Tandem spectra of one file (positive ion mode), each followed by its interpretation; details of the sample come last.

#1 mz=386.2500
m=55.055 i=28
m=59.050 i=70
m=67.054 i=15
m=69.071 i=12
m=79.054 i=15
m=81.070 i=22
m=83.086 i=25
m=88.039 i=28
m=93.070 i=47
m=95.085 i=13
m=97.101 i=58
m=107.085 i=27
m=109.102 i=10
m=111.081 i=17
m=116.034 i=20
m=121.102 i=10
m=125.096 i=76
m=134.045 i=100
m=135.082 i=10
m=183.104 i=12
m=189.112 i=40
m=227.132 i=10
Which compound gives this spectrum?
Tentative composition C20H36NO6+. This scan alone may not settle the call. Observed at 283 s.
Peaks:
55.055 C4H7+
59.050 C3H7O+
67.054 C5H7+
69.071 C5H9+
79.054 C6H7+
81.070 C6H9+
83.086 C6H11+
93.070 C7H9+
95.085 C7H11+
97.101 C7H13+
107.085 C8H11+
109.102 C8H13+
111.081 C7H11O+
121.102 C9H13+
125.096 C8H13O+
189.112 C9H17O4+

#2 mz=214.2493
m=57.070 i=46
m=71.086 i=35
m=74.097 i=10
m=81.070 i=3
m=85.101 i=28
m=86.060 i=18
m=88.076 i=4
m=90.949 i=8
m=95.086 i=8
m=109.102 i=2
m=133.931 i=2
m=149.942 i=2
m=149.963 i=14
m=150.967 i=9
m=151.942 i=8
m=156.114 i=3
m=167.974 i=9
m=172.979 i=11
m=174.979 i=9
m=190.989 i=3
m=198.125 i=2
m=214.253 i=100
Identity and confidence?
Unassigned. Observed at 286 s.

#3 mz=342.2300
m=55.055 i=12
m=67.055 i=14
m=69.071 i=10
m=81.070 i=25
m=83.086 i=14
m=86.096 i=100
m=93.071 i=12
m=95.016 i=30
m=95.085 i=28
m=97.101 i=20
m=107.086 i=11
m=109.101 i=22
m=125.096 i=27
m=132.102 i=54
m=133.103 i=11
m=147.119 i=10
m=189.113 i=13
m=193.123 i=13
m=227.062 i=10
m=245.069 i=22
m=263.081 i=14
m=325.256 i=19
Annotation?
Small ions: 109.101 C8H13+, 107.086 C8H11+, 97.101 C7H13+, 95.085 C7H11+, 93.071 C7H9+, 86.096 C5H12N+, 83.086 C6H11+, 81.070 C6H9+, 69.071 C5H9+, 67.055 C5H7+, 55.055 C4H7+. Formula candidates: C18H32NO5+ (score 0.40, explains 76%). Observed at 286 s.

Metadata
Organism or sample type: Homo sapiens
Mass spectrometer: Q Exactive
Preparation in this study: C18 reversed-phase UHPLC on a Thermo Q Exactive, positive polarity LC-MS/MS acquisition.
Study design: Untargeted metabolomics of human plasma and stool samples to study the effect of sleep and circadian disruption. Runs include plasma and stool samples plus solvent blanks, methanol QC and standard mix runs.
Method: C18 RP-UHPLC, positive mode, Q Exactive
Material: feces
Data set: ONR HumanStudy
